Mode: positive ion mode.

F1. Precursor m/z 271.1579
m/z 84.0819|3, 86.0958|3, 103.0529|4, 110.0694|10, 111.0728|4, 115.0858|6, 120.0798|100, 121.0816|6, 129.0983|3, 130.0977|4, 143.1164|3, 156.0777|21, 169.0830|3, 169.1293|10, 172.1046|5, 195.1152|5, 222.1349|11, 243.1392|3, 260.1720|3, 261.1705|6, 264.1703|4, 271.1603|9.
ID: By mass alone: 120.0798 C8H10N+, 115.0858 C5H11N2O+. RT = 230 s

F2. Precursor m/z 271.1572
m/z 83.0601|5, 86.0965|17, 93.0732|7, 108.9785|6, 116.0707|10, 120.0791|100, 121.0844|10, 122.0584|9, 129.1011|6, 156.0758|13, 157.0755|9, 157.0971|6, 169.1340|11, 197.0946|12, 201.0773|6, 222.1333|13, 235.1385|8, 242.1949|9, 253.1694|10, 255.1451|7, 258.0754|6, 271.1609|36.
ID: By mass alone: 86.0965 C5H12N+, 83.0601 C4H7N2+. RT = 231 s

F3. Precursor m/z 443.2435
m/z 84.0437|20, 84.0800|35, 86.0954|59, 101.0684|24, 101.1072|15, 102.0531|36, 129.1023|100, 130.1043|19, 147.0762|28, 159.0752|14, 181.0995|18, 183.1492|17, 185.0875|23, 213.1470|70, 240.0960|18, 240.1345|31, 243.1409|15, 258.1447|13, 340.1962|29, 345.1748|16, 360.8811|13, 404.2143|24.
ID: By mass alone: 159.0752 C6H11N2O3+, 129.1023 C6H13N2O+, 101.1072 C5H13N2+, 86.0954 C5H12N+, 84.0800 C5H10N+, 84.0437 C4H6NO+. RT = 232 s

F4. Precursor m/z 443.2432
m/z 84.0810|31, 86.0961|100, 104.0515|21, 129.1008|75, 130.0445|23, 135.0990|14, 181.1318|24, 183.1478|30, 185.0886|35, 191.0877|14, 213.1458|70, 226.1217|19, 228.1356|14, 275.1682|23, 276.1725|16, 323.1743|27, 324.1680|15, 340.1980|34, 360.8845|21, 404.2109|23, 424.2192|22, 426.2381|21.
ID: By mass alone: 86.0961 C5H12N+, 84.0810 C5H10N+. RT = 233 s

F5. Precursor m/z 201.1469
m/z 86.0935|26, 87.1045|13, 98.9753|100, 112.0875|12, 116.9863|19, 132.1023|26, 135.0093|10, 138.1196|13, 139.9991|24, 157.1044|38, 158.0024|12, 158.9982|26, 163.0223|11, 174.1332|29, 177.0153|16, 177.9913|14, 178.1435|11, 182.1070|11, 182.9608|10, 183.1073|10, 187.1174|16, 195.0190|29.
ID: Unknown. RT = 234 s

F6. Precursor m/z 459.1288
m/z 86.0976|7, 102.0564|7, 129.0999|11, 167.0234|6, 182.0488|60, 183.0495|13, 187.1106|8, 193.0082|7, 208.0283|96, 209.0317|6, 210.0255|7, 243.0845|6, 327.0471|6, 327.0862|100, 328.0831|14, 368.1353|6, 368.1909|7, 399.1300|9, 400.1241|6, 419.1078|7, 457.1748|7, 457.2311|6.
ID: Likely CSc1nc(NC(=O)NC(C(=O)O)C(C)O)c2ncn(C3OC(CO)C(O)C3O)c2n1 (C16H22N6O8S, [M+H]+). Likely class: Purine nucleosides. Estimated probability 0.70. RT = 235 s.
Ranked candidates for C16H22N6O8S [M+H]+: CSc1nc(NC(=O)NC(C(=O)O)C(C)O)c2ncn(C3OC(CO)C(O)C3O)c2n1 (0.70); other (0.30)
Fragment ions: 182.0488: C6H8N5S+; 193.0082: C4H5N2O7+; 208.0283: C7H6N5OS+; 210.0255: C6H4N5O4+; 327.0471: C13H7N6O5+; 327.0862: C11H15N6O4S+ (piece *n1cnc2c(NC(=O)NC(C(=O)O)C(C)O)nc(SC)nc21); 368.1353: C15H22N5O4S+

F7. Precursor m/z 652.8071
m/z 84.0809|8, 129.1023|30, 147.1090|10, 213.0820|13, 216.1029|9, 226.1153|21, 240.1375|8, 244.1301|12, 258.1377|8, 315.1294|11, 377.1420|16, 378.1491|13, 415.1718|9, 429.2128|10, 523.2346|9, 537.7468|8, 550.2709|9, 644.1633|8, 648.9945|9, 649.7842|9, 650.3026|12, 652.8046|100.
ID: By mass alone: 129.1023 C6H13N2O+, 84.0809 C5H10N+. RT = 235 s

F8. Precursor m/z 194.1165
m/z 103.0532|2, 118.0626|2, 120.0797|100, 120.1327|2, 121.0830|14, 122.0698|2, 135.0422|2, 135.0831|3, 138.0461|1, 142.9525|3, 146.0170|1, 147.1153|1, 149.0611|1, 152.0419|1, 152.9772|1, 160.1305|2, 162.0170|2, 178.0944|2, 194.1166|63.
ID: Tentatively Ethyl L-phenylalanate, CCOC(=O)C(N)Cc1ccccc1 (C11H15NO2, [M+H]+). A better scan would help confirm this. Estimated probability 0.57. RT = 237 s.
Ranked candidates for C11H15NO2 [M+H]+: Ethyl L-phenylalanate, CCOC(=O)C(N)Cc1ccccc1 (0.57); other (0.43)
Fragment ions: 120.0797: C8H10N+; 194.1166: precursor

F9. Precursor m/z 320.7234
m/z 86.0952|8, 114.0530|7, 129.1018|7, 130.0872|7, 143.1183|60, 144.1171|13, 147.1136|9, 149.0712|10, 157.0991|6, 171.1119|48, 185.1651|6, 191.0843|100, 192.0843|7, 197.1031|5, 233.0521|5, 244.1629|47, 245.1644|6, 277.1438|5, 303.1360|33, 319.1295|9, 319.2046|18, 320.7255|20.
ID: By mass alone: 86.0952 C5H12N+. RT = 237 s

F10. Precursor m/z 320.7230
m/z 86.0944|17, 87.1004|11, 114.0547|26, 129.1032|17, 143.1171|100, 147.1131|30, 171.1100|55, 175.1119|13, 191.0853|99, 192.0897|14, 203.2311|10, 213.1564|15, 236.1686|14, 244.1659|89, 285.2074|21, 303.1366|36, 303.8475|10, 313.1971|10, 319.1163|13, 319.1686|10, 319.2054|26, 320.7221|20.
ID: By mass alone: 114.0547 C5H8NO2+. RT = 238 s

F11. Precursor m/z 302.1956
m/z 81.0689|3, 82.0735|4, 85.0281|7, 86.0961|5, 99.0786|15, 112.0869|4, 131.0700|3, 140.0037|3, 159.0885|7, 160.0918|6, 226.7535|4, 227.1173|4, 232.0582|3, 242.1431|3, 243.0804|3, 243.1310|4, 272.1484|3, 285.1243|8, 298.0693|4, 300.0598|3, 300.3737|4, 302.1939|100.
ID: By mass alone: 131.0700 C6H11O3+, 86.0961 C5H12N+, 85.0281 C4H5O2+, 81.0689 C6H9+. RT = 238 s

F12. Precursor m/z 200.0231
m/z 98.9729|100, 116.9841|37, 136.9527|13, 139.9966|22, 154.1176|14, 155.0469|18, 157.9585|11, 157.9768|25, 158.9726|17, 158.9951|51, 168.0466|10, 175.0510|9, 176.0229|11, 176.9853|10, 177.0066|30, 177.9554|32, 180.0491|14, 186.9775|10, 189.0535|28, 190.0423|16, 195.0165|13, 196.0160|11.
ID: Probably not a sample metabolite as such: calcium adduct ion, CaC6H10NO4+. A better scan would help confirm this. Estimated probability 0.95. RT = 238 s

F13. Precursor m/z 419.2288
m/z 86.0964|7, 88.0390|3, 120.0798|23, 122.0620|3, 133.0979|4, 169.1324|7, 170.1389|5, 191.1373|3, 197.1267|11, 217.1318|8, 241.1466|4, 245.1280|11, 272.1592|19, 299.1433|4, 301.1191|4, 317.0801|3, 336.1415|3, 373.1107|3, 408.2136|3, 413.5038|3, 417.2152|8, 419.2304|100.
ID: By mass alone: 170.1389 C7H16N5+, 120.0798 C8H10N+, 88.0390 C3H6NO2+, 86.0964 C5H12N+. RT = 239 s

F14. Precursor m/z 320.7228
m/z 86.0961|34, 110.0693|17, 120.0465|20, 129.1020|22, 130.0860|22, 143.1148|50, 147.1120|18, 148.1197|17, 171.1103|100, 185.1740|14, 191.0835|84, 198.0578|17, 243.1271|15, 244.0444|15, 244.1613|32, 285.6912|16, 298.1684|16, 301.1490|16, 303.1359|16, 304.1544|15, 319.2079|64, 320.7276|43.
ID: By mass alone: 86.0961 C5H12N+. RT = 239 s

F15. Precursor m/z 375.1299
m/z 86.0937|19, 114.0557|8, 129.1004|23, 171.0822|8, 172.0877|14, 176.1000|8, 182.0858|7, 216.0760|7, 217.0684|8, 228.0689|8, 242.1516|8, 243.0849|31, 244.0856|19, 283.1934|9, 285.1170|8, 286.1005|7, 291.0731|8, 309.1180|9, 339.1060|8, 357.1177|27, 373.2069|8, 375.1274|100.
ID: Ion formula probably C17H19N4O6+. A better scan would help confirm this. RT = 240 s

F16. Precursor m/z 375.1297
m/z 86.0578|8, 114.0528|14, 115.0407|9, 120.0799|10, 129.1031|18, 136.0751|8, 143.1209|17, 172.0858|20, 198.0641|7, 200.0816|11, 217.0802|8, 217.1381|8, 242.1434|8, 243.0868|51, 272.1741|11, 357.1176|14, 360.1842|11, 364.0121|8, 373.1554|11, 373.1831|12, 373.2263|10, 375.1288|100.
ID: Ion formula probably C17H19N4O6+. RT = 241 s

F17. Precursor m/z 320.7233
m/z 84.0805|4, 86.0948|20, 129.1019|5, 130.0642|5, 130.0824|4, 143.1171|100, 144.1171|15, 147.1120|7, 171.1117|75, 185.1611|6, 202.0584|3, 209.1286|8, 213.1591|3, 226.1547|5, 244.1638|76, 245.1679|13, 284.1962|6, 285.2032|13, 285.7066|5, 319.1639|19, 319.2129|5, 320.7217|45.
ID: Unassigned. RT = 242 s

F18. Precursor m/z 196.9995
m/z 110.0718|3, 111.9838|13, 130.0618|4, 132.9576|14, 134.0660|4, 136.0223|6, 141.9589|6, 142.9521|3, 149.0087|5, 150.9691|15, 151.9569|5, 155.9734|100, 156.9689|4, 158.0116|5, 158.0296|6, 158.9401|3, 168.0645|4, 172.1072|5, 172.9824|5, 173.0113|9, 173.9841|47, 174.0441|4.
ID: Likely inorganic or metal-containing ion. Estimated probability 0.80. RT = 243 s

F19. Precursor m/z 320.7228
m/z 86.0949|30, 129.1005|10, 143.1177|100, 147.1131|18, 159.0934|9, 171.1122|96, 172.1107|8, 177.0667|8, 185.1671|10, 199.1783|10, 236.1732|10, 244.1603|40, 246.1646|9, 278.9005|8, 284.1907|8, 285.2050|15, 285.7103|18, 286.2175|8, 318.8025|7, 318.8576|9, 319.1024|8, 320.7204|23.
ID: Unassigned. RT = 244 s

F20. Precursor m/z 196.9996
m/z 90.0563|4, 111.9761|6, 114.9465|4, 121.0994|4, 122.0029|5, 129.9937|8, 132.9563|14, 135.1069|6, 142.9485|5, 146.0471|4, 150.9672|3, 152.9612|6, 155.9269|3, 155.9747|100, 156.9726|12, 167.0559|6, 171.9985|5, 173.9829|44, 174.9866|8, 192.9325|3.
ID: Likely inorganic or metal-containing ion. Estimated probability 0.80. RT = 245 s

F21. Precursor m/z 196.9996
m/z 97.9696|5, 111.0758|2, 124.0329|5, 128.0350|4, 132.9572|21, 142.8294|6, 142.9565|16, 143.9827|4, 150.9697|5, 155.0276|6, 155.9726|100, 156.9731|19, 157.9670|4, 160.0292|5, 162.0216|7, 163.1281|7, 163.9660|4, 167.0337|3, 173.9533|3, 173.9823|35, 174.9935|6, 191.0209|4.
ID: Likely inorganic or metal-containing ion. Estimated probability 0.80. RT = 247 s

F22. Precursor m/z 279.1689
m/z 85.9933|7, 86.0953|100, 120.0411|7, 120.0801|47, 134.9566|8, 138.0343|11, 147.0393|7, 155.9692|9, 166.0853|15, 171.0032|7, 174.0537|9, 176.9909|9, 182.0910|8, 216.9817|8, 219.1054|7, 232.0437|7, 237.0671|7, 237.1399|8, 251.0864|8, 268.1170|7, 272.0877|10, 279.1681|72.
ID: C15H23N2O3+; most likely C15H22N2O3 as [M+H]+. No structure assigned. Estimated probability 0.78. RT = 248 s.
Fragment ions: 86.0953: C5H12N+; 120.0801: C8H10N+; 166.0853: C9H12NO2+; 279.1681: precursor

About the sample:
Sample origin: Mus musculus
Instrument: Bruker impact HD (Q-TOF)
Preparation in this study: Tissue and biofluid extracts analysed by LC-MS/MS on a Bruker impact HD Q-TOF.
Time: embryonic day 17.5
Dataset: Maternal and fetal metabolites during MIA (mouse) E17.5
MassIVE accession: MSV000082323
